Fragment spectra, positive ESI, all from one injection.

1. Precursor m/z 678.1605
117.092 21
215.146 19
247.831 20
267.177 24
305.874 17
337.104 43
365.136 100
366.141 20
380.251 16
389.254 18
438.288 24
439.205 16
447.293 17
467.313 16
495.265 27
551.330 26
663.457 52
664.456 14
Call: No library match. No formula scored well. Retention 618 s.

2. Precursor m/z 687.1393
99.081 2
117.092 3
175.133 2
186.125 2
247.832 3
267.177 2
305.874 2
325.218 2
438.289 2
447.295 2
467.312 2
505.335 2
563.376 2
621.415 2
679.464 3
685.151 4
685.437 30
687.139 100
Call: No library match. No formula scored well. Fragments with one fitting formula: 117.092 C6H13O2+, 99.081 C6H11O+. Retention 619 s.

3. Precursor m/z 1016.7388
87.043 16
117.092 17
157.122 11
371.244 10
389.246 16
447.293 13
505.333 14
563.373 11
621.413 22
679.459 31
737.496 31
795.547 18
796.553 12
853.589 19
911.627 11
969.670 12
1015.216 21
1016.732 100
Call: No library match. No formula scored well. Fragments with one fitting formula: 157.122 C9H17O2+, 117.092 C6H13O2+, 87.043 C4H7O2+. Retention 621 s.

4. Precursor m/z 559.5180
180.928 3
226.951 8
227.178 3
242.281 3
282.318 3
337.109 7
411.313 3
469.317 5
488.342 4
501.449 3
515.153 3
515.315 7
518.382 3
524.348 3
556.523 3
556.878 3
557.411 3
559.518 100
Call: Ion formula C34H68N2NaO2+; adduct and structure open. This ion alone may not settle the call. Retention 623 s.

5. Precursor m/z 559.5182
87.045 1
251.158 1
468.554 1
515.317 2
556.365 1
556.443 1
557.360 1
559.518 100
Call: Tentative composition C34H68N2NaO2+. This ion alone may not settle the call. Retention 625 s.

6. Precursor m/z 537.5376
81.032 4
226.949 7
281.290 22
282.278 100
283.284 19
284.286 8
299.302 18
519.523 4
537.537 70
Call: [M+H]+ of C34H68N2O2; a weak lead is N-[2-(hexadecanoylamino)ethyl]hexadecanamide, CCCCCCCCCCCCCCCC(=O)NCCNC(=O)CCCCCCCCCCCCCCC or something close to it. This scan alone may not settle the call. Confidence 0.68. Retention 625 s.
Peak assignments: 282.278 C18H36NO+ | 519.523 C34H67N2O+ (H2O lost) | 537.537 precursor
Candidates for C34H68N2O2 [M+H]+, with the chance of each: 68% N-[2-(hexadecanoylamino)ethyl]hexadecanamide, CCCCCCCCCCCCCCCC(=O)NCCNC(=O)CCCCCCCCCCCCCCC | 32% something else

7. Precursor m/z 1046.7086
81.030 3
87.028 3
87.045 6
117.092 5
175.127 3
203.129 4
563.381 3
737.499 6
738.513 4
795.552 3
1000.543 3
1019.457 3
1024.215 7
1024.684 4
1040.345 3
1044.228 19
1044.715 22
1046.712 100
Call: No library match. No formula scored well. Fragments with one fitting formula: 117.092 C6H13O2+, 87.045 C4H7O2+. Retention 625 s.

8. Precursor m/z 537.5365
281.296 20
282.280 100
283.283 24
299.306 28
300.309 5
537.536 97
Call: [M+H]+ of C34H68N2O2; a weak lead is N-[2-(hexadecanoylamino)ethyl]hexadecanamide, CCCCCCCCCCCCCCCC(=O)NCCNC(=O)CCCCCCCCCCCCCCC or something close to it. Confidence 0.68. Retention 627 s.
Peak assignments: 281.296 C18H37N2+ | 282.280 C18H36NO+ | 299.306 C18H39N2O+ | 537.536 precursor
Candidates for C34H68N2O2 [M+H]+, with the chance of each: 68% N-[2-(hexadecanoylamino)ethyl]hexadecanamide, CCCCCCCCCCCCCCCC(=O)NCCNC(=O)CCCCCCCCCCCCCCC | 32% something else

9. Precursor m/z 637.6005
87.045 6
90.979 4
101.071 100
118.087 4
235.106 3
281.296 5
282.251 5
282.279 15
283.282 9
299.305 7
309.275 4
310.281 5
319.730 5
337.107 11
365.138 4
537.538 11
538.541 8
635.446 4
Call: Reads as inorganic or metal-containing ion. This scan alone may not settle the call. Confidence 0.78. Retention 627 s.

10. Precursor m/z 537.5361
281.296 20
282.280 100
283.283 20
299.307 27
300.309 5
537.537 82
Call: [M+H]+ of C34H68N2O2; a weak lead is N-[2-(hexadecanoylamino)ethyl]hexadecanamide, CCCCCCCCCCCCCCCC(=O)NCCNC(=O)CCCCCCCCCCCCCCC or something close to it. Confidence 0.68. Retention 627 s.
Peak assignments: 281.296 C18H37N2+ | 282.280 C18H36NO+ | 299.307 C18H39N2O+ | 537.537 precursor
Candidates for C34H68N2O2 [M+H]+, with the chance of each: 68% N-[2-(hexadecanoylamino)ethyl]hexadecanamide, CCCCCCCCCCCCCCCC(=O)NCCNC(=O)CCCCCCCCCCCCCCC | 32% something else

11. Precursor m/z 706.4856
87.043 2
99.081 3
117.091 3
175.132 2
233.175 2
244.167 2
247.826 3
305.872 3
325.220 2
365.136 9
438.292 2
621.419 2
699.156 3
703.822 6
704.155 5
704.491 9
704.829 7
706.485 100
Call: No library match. No formula scored well. Fragments with one fitting formula: 117.091 C6H13O2+, 87.043 C4H7O2+. Retention 628 s.

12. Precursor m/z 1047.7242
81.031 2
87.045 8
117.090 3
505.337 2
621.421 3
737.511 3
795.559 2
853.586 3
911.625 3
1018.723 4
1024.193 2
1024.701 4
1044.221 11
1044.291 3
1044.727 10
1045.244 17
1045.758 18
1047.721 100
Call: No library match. No formula scored well. Fragments with one fitting formula: 87.045 C4H7O2+. Retention 628 s.

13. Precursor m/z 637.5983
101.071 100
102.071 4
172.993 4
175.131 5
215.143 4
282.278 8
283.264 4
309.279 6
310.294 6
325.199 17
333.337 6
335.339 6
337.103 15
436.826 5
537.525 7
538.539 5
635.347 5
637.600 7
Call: Reads as inorganic or metal-containing ion. This scan alone may not settle the call. Confidence 0.77. Retention 629 s.

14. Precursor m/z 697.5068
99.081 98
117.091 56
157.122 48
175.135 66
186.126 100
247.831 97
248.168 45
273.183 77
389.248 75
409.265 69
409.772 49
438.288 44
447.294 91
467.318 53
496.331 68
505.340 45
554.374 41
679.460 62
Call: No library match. No formula scored well. Fragments with one fitting formula: 117.091 C6H13O2+, 99.081 C6H11O+. Retention 634 s.

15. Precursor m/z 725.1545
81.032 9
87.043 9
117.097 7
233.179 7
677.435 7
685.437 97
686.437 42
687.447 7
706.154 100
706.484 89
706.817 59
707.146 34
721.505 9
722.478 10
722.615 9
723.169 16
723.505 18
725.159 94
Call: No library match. No formula scored well. Losses from the precursor: H2O to 707.146. Fragments with one fitting formula: 87.043 C4H7O2+. Retention 635 s.

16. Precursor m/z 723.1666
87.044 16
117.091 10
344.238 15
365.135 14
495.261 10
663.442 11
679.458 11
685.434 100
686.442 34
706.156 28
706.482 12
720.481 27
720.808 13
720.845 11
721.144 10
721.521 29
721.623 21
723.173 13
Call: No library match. No formula scored well. Fragments with one fitting formula: 117.091 C6H13O2+, 87.044 C4H7O2+. Retention 636 s.

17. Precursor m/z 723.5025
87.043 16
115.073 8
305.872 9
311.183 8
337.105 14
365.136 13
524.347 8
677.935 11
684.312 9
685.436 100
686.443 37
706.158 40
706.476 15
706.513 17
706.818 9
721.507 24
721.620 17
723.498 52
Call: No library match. No formula scored well. Losses from the precursor: NH3 to 706.476. Fragments with one fitting formula: 87.043 C4H7O2+. Retention 638 s.

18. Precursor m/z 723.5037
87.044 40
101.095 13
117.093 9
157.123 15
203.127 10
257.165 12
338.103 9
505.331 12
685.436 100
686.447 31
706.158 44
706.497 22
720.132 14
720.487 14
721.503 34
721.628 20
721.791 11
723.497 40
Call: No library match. No formula scored well. Fragments with one fitting formula: 157.123 C9H17O2+, 87.044 C4H7O2+. Retention 638 s.

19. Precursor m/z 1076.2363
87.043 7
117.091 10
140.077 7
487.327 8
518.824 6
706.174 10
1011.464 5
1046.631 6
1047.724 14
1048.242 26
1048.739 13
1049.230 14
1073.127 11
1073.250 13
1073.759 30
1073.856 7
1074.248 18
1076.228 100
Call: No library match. No formula scored well. Losses from the precursor: CO to 1048.242. Fragments with one fitting formula: 117.091 C6H13O2+, 87.043 C4H7O2+. Retention 638 s.

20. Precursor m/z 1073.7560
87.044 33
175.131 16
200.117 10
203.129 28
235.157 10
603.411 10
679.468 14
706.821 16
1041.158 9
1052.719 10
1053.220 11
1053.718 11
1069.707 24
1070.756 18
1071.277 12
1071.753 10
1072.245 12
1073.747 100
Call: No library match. No formula scored well. Fragments with one fitting formula: 87.044 C4H7O2+. Retention 642 s.

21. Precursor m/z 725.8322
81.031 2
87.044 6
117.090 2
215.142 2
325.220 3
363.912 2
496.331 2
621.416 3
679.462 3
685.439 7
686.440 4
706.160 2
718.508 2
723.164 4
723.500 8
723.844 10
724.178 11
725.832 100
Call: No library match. No formula scored well. Fragments with one fitting formula: 87.044 C4H7O2+. Retention 646 s.

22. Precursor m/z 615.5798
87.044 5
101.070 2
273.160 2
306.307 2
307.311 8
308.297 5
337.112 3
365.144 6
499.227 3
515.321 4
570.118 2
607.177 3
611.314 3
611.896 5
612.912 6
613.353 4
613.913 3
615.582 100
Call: Tentative composition C38H76N2NaO2+. This ion alone may not settle the call. Retention 647 s.

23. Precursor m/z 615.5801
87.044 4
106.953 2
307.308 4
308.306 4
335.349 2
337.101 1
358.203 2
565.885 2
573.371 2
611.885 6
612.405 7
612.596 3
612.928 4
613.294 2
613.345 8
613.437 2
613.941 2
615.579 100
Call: Tentative composition C38H76N2NaO2+. This ion alone may not settle the call. Retention 648 s.

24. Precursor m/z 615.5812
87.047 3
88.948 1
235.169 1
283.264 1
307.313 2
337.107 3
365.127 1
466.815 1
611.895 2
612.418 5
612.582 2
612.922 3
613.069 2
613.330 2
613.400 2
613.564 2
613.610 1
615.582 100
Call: Tentative composition C38H76N2NaO2+. This ion alone may not settle the call. Retention 649 s.

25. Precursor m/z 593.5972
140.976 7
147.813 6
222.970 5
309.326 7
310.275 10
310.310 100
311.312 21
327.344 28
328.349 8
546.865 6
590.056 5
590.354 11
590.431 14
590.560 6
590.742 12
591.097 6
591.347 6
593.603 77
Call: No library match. Ranked ion formulas (unconfirmed): C38H77N2O2+ (score 0.15, explains 28%). Retention 649 s.

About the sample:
Sample origin: Homo sapiens
MS platform: maXis
Study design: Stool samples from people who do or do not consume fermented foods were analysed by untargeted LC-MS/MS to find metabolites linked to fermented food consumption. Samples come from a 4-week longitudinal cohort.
Material: feces
Data set: Danone fermentation study
Accession: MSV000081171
